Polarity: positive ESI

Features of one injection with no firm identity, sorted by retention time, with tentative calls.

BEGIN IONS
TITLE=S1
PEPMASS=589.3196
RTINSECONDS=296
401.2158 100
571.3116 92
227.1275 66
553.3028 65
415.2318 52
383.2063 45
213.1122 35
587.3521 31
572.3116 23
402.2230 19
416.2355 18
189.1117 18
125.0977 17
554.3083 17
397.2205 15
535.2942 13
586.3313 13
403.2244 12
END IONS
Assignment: Best ion formula, uncertain: C29H49O12+.
Fragment ions: 189.1117: C9H17O4+ | 213.1122: C11H17O4+ | 227.1275: C12H19O4+ | 383.2063: C20H31O7+ | 397.2205: C21H33O7+ | 401.2158: C20H33O8+ | 402.2230: C20H34O8+• | 415.2318: C21H35O8+ | 571.3116: C29H47O11+ (loss of H2O)

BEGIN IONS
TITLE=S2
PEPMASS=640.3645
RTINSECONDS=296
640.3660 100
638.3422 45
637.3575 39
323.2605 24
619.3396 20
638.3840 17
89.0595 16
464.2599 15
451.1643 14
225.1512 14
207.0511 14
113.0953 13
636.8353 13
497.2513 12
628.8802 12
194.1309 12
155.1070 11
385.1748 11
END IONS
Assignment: By mass alone: 155.1070 C9H15O2+, 89.0595 C4H9O2+. Often a marker: 89.0595 (polyethylene glycol unit); isomers are possible.

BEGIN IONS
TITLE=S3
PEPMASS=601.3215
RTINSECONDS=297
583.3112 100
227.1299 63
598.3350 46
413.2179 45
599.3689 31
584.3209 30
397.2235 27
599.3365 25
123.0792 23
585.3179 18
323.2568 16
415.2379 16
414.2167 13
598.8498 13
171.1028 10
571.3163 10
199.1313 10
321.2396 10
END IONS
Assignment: Composition C30H49O12+; not identified further. A better scan would help confirm this.

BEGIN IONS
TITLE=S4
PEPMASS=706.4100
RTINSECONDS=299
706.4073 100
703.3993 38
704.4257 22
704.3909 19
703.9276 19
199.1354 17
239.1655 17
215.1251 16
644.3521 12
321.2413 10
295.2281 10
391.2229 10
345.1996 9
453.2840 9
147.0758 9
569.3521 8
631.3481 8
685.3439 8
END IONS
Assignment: By mass alone: 147.0758 C5H11N2O3+.

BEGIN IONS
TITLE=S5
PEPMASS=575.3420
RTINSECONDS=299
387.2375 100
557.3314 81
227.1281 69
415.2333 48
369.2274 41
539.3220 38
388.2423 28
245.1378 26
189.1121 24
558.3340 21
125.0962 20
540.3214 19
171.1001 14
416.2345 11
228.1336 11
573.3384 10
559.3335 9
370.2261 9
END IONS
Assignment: Best ion formula, uncertain: C29H51O11+.
Fragment ions: 125.0962: C8H13O+ | 189.1121: C9H17O4+ | 227.1281: C12H19O4+ | 245.1378: C12H21O5+ | 369.2274: C20H33O6+ | 387.2375: C20H35O7+ | 415.2333: C21H35O8+ | 539.3220: C29H47O9+ (loss of 2 H2O) | 557.3314: C29H49O10+ (loss of H2O)

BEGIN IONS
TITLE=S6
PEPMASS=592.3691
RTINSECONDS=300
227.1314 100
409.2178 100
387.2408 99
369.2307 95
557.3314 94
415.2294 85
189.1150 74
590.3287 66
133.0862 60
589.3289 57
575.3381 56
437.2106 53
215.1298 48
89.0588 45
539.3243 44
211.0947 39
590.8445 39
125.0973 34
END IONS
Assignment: Composition C29H54NO11+; not identified further. A better scan would help confirm this.

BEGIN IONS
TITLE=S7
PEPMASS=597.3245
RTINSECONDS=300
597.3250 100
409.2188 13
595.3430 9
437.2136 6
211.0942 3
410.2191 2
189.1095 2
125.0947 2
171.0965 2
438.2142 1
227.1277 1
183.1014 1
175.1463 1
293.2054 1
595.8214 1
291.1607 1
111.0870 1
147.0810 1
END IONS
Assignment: Best ion formula, uncertain: C29H50NaO11+.
Fragment ions: 147.0810: C10H11O+ | 183.1014: C10H15O3+ | 211.0942: C9H16NaO4+ | 227.1277: C12H19O4+ | 409.2188: C20H34NaO7+ | 437.2136: C21H34NaO8+ | 597.3250: C29H50NaO11+ precursor

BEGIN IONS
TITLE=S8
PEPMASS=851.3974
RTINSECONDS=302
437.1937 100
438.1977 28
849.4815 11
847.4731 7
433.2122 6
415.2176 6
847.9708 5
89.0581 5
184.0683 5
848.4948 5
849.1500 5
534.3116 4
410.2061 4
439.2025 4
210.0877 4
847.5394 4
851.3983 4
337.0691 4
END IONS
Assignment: Best ion formula, uncertain: C48H60NaO12+. A better scan would help confirm this. Confidence 0.77.
Fragment ions: 415.2176: C17H35O11+ | 433.2122: C29H30NaO2+ | 851.3983: C48H60NaO12+ precursor

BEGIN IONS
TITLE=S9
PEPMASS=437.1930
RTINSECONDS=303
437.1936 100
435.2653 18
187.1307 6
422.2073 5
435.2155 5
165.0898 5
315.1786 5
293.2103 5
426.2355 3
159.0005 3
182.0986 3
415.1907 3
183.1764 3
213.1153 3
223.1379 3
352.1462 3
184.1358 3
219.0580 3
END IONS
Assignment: Best ion formula, uncertain: C24H30NaO6+. A better scan would help confirm this.

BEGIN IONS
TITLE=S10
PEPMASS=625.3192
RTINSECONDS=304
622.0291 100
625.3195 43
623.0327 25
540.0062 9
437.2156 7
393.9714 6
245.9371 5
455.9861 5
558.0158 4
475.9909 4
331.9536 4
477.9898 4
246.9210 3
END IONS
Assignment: Best ion formula, uncertain: C30H50NaO12+. This ion alone may not settle the call. Much of the strong signal is not assigned to this ion.

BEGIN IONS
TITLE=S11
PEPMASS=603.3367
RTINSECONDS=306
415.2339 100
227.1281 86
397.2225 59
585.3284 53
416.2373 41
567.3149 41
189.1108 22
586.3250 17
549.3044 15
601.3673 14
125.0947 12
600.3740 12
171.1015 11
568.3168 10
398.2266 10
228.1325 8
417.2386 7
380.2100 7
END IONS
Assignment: Best ion formula, uncertain: C30H51O12+.
Fragment ions: 171.1015: C9H15O3+ | 189.1108: C9H17O4+ | 227.1281: C12H19O4+ | 397.2225: C21H33O7+ | 415.2339: C21H35O8+ | 549.3044: C30H45O9+ (loss of 3 H2O) | 567.3149: C30H47O10+ (loss of 2 H2O) | 585.3284: C30H49O11+ (loss of H2O)

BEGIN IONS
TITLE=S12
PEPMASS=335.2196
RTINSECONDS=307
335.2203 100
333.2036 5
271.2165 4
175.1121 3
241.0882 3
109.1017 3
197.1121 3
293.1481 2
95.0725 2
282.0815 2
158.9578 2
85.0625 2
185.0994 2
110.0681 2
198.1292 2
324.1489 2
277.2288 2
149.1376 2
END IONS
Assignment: Best ion formula, uncertain: C18H32NaO4+.

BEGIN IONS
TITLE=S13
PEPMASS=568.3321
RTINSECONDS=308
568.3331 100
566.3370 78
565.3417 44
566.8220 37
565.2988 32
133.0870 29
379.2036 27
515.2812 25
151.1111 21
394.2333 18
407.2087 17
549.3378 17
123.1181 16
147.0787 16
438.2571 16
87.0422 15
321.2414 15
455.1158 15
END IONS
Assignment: No confident match or formula.

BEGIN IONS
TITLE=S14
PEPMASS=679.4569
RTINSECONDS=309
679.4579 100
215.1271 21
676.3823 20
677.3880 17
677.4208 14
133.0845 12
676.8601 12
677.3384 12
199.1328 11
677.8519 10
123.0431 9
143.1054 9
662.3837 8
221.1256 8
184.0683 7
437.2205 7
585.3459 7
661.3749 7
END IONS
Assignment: Best ion formula, uncertain: C33H68NaO12+. This ion alone may not settle the call.

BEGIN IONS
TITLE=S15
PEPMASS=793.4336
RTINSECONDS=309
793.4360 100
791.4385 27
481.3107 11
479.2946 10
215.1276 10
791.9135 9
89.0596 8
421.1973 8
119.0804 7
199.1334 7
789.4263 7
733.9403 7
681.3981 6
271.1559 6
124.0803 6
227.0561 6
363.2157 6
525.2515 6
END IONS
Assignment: Best ion formula, uncertain: C40H66NaO14+.

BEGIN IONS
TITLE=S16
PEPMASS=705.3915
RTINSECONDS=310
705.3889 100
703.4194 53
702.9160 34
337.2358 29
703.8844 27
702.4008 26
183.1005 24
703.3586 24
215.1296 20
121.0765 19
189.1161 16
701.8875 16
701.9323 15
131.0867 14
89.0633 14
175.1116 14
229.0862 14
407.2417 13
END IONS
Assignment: By mass alone: 121.0765 C7H9N2+.

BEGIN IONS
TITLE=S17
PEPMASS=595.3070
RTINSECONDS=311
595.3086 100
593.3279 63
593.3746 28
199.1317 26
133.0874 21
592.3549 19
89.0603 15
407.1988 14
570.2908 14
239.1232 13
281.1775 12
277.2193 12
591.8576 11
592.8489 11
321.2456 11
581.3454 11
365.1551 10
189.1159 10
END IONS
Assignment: Best ion formula, uncertain: C30H44N4NaO7+. This ion alone may not settle the call.

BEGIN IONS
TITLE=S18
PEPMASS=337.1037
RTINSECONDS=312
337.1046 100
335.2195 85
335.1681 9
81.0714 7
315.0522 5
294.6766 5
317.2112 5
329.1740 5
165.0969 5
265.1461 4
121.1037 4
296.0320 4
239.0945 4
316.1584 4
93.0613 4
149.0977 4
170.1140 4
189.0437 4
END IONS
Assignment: Best ion formula, uncertain: C18H18NaO5+. A better scan would help confirm this.

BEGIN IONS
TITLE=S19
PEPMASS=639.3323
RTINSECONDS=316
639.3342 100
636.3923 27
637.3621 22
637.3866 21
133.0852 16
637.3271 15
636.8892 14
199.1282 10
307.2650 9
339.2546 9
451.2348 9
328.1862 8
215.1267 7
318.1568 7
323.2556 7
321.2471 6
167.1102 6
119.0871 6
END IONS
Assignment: Best ion formula, uncertain: C31H52NaO12+. A better scan would help confirm this.

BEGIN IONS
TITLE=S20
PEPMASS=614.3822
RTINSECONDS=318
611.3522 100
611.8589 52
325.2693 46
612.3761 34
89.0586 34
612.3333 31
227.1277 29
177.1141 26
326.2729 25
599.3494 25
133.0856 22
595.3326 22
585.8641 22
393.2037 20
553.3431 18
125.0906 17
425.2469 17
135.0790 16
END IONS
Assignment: By mass alone: 133.0856 C6H13O3+. Often a marker: 133.0856 (polyethylene glycol unit); isomers are possible.

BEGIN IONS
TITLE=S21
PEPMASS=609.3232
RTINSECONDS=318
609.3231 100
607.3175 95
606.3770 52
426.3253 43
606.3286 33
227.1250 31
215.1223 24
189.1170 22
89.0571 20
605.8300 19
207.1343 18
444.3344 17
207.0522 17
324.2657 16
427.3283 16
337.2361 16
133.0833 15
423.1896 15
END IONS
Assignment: Best ion formula, uncertain: C30H50NaO11+. This ion alone may not settle the call.

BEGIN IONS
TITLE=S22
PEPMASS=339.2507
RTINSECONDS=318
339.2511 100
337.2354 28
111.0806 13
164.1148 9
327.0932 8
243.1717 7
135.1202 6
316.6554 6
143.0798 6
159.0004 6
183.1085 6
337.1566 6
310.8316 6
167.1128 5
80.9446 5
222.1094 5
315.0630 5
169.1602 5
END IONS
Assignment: Best ion formula, uncertain: C18H36NaO4+. A better scan would help confirm this.

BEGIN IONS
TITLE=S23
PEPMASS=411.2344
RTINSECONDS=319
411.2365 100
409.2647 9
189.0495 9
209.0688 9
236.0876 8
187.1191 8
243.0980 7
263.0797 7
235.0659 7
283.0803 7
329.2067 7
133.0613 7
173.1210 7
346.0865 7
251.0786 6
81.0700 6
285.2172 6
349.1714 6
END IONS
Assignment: Best ion formula, uncertain: C20H36NaO7+. This ion alone may not settle the call.

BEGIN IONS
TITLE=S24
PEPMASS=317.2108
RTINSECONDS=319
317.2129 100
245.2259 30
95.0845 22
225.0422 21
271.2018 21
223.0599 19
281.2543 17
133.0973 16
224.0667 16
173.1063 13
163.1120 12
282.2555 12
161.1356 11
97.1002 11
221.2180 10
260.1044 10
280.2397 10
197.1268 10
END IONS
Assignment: By mass alone: 163.1120 C11H15O+.

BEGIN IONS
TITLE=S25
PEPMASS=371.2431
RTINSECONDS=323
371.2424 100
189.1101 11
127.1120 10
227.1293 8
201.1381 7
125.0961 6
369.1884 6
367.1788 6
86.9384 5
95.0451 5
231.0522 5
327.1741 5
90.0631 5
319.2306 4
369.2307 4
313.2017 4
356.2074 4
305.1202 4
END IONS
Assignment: Best ion formula, uncertain: C20H35O6+. A better scan would help confirm this.
